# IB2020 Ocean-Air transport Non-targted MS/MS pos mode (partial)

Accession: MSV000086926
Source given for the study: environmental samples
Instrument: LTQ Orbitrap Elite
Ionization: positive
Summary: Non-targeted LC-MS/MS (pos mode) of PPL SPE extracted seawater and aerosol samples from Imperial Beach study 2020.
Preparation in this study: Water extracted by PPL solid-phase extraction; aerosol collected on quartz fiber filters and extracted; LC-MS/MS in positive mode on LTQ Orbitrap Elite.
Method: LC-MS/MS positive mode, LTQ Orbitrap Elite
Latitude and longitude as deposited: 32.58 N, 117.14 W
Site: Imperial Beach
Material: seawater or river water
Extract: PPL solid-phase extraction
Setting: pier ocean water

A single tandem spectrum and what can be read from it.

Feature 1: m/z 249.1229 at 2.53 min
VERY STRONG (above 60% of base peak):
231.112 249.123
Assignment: Ion C13H17N2O3+, likely [M+H]+ of C13H16N2O3; structure open. Confidence 0.85.
Peaks: 249.123: C13H17N2O3+ (precursor) | 231.112: C13H15N2O2+ loss of H2O
Structure candidates for C13H16N2O3 [M+H]+, most likely first: 6% COc1ccc(C(O)c2nccn2C)cc1OC | 4% 2-butyl-3-oxo-2,4-dihydro-1H-quinoxaline-5-carboxylic acid, CCCCC1Nc2cccc(C(=O)O)c2NC1=O | 3% COc1cccc(C(O)c2nccn2C)c1OC | 87% something else
